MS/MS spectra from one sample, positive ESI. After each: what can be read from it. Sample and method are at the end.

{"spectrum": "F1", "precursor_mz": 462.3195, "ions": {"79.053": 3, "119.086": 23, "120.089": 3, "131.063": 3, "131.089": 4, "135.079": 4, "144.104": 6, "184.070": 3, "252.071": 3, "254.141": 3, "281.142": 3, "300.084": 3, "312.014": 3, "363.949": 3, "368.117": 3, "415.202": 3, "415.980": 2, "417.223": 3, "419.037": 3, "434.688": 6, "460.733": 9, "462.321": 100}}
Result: Best ion formula, uncertain: C27H44NO5+. This scan alone may not settle the call. Retention time: 452 s.

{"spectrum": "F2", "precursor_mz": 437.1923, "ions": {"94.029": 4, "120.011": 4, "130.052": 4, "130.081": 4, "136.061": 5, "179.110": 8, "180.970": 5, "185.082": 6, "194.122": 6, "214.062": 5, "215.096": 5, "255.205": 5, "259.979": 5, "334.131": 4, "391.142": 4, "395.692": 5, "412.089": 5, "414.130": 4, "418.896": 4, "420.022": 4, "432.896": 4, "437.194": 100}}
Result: Best ion formula, uncertain: C24H30NaO6+. This scan alone may not settle the call. Retention time: 453 s.

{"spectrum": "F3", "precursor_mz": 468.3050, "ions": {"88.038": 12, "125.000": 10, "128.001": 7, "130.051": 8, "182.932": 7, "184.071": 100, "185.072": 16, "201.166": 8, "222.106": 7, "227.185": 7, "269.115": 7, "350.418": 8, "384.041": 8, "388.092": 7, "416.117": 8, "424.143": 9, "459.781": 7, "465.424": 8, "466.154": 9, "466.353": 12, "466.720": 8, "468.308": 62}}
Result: Ion formula C22H47NO7P+; adduct and structure open. This scan alone may not settle the call. (p = 0.95). Retention time: 454 s.
Assigned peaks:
- 468.308 precursor
- 269.115 C10H22O6P+
- 184.071 C5H15NO4P+
- 125.000 C2H6O4P+
- 88.038 C3H6NO2+

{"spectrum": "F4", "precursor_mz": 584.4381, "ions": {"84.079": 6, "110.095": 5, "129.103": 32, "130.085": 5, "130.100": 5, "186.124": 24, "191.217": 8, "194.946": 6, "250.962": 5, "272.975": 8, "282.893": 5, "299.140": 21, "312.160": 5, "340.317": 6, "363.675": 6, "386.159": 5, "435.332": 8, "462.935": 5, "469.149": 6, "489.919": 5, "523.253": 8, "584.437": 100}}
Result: Ion formula C30H58N5O6+; adduct and structure open. This scan alone may not settle the call. Retention time: 456 s.

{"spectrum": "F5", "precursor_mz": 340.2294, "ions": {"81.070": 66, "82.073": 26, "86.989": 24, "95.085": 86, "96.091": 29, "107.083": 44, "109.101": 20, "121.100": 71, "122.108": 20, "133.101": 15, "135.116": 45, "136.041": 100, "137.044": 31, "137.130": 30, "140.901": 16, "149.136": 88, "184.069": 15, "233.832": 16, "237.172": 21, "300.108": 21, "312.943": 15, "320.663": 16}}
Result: Best ion formula, uncertain: C19H34NO2S+. Retention time: 457 s.

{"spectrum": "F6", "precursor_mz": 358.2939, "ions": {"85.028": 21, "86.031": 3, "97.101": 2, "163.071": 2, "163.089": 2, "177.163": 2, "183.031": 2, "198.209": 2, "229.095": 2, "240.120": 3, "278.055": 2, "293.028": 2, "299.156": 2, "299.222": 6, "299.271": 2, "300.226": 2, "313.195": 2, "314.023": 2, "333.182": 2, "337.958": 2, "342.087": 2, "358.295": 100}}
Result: Best ion formula, uncertain: C20H40NO4+. (p = 0.74). Retention time: 458 s.
Assigned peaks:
- 358.295 precursor
- 299.222 C17H31O4+ (C3H9N lost)
- 177.163 C13H21+
- 97.101 C7H13+
- 85.028 C4H5O2+

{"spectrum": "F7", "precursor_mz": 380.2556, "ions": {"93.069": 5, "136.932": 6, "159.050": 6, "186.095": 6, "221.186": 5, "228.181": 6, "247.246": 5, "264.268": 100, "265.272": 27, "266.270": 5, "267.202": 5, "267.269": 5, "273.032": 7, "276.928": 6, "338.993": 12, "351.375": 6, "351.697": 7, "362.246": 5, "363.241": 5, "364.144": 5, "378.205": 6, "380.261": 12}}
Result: Ion formula C18H39NO5P+; adduct and structure open. Retention time: 459 s.

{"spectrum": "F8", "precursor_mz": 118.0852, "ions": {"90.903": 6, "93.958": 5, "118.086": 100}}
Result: Best ion formula, uncertain: C5H12NO2+. This scan alone may not settle the call. Retention time: 459 s.

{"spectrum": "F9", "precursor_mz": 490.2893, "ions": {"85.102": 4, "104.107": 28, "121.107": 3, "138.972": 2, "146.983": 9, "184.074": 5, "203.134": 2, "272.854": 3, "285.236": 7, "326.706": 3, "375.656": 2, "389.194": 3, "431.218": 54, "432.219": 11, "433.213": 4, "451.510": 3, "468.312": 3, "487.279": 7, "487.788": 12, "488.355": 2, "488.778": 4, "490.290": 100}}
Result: Ion formula C22H46NNaO7P+; adduct and structure open. Retention time: 460 s.

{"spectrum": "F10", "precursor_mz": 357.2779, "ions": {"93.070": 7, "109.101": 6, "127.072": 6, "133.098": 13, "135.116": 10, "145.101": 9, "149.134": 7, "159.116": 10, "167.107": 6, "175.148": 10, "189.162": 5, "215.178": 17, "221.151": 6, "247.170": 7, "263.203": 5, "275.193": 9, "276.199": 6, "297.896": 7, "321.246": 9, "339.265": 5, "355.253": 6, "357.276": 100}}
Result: Ion formula C24H37O2+; adduct and structure open. Retention time: 465 s.

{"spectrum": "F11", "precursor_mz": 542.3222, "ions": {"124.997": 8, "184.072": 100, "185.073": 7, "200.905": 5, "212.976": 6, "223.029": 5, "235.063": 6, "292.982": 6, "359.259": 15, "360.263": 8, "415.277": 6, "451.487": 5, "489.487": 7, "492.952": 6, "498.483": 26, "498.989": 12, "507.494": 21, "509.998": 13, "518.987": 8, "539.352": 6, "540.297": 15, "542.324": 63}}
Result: A weak lead: LPC 20:5, C28H48NO7P, [M+H]+. (p = 0.58). Retention time: 466 s.
Assigned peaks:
- 542.324 precursor
- 360.263 C19H39NO3P+
- 359.259 C26H33N+•
- 184.072 C5H15NO4P+

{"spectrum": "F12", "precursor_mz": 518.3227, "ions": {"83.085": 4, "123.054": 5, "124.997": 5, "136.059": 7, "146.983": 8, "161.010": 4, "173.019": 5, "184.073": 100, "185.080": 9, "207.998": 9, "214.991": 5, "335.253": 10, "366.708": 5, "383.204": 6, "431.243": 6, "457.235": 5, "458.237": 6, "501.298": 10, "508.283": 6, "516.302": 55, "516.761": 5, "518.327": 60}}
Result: Tentative formulas, best first: C28H44N3O6+ (65% of fragment height). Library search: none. Retention time: 466 s.

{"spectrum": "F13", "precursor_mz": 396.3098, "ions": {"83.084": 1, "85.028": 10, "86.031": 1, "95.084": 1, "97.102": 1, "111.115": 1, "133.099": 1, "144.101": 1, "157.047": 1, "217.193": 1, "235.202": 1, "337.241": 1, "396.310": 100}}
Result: Best ion formula, uncertain: C23H42NO4+. This scan alone may not settle the call. (p = 0.88). Retention time: 467 s.
Assigned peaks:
- 396.310 precursor
- 144.101 C7H14NO2+
- 111.115 C8H15+
- 95.084 C7H11+
- 85.028 C4H5O2+

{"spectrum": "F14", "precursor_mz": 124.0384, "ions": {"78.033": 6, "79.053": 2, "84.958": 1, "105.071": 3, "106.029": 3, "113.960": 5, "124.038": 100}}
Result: Best ion formula, uncertain: C6H6NO2+. This scan alone may not settle the call. Retention time: 468 s.

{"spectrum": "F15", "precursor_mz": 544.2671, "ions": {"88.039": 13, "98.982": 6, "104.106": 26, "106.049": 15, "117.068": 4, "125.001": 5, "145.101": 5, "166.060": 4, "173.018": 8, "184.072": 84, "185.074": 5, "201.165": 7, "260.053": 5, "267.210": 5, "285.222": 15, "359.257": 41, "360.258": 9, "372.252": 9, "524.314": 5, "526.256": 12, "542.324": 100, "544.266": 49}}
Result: Best ion formula, uncertain: C26H43NO9P+. (p = 0.78). Retention time: 468 s.
Assigned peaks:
- 544.266 precursor
- 526.256 C26H41NO8P+ (H2O lost)
- 372.252 C23H34NO3+
- 359.257 C23H35O3+
- 267.210 C20H27+
- 260.053 C13H10NO5+
- 184.072 C5H15NO4P+
- 145.101 C11H13+
- 106.049 C3H8NO3+
- 104.106 C5H14NO+
- 88.039 C3H6NO2+

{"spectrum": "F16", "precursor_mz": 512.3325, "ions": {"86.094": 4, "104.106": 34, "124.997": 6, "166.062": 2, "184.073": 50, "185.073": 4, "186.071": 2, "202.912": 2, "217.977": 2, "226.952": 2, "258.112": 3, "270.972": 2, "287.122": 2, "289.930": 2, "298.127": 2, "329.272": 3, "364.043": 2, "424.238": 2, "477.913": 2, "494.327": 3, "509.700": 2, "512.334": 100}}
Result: A weak lead: LPC 16:0;O, C24H50NO8P, [M+H]+. This scan alone may not settle the call. (p = 0.78). Retention time: 470 s.
Assigned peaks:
- 512.334 precursor
- 184.073 C5H15NO4P+
- 104.106 C5H14NO+

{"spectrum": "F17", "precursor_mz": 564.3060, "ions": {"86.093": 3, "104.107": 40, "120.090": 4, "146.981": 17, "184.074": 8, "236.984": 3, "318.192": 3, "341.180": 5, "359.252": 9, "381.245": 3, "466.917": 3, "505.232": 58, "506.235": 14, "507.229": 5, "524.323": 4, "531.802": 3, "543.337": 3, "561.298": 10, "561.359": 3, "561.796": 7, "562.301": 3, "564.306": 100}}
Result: A weak lead: LPC 20:5, C28H48NO7P, [M+Na]+. (p = 0.69). Retention time: 471 s.
Assigned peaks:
- 564.306 precursor
- 505.232 C25H39NaO7P+ (C3H9N lost)
- 359.252 C21H36NaO3+
- 184.074 C12H10NO+
- 146.981 C2H5NaO4P+
- 104.107 C5H14NO+

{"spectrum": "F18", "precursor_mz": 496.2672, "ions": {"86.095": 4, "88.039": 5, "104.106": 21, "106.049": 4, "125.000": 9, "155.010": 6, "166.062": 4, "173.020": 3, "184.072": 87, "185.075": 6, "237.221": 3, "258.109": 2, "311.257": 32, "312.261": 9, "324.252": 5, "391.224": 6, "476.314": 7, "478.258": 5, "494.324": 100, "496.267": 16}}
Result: Ion formula C22H43NO9P+; adduct and structure open. Likely class: Glycerophospholipids. (p = 0.99). Retention time: 473 s.
Assigned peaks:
- 496.267 precursor
- 391.224 C19H36O6P+
- 324.252 C19H34NO3+
- 311.257 C19H35O3+
- 184.072 C5H15NO4P+
- 155.010 C3H8O5P+
- 125.000 C2H6O4P+
- 104.106 C5H14NO+
- 88.039 C3H6NO2+

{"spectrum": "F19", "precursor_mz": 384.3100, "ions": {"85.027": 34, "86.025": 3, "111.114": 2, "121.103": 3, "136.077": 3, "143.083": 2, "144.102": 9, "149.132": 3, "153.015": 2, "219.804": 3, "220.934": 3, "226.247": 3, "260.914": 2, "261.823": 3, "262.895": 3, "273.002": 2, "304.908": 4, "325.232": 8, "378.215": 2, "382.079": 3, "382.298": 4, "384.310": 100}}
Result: Best ion formula, uncertain: C22H42NO4+. (p = 0.83). Retention time: 475 s.
Assigned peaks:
- 384.310 precursor
- 149.132 C11H17+
- 85.027 C4H5O2+

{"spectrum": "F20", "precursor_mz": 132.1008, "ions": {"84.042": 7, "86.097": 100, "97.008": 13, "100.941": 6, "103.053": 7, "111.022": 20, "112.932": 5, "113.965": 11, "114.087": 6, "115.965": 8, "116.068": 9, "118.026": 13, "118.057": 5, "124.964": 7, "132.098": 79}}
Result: Fragments with one fitting formula: 86.097 C5H12N+. Formula: undetermined. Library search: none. Retention time: 478 s.

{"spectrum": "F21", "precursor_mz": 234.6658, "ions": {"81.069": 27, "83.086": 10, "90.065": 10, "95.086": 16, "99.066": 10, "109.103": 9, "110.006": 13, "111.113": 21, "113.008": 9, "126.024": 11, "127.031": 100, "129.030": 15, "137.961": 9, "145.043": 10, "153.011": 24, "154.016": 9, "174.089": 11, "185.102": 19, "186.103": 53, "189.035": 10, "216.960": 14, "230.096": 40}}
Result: Formula: undetermined. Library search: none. Retention time: 479 s.

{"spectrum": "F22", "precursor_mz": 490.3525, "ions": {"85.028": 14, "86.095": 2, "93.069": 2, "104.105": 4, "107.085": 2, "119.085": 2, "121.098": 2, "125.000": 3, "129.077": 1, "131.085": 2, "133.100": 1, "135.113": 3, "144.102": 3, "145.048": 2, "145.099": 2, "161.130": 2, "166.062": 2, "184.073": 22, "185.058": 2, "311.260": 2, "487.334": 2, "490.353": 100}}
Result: Fragments with one fitting formula: 144.102 C7H14NO2+, 133.100 C10H13+, 131.085 C10H11+, 119.085 C9H11+, 107.085 C8H11+, 93.069 C7H9+, 86.095 C5H12N+, 85.028 C4H5O2+. Formula: undetermined. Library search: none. Retention time: 480 s.

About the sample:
Organism or sample type: Mus musculus
Acquired on: maXis
Study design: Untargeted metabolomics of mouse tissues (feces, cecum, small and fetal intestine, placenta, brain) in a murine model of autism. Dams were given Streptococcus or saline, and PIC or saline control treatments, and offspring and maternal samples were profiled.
Study: CalTech murine model autism study
MassIVE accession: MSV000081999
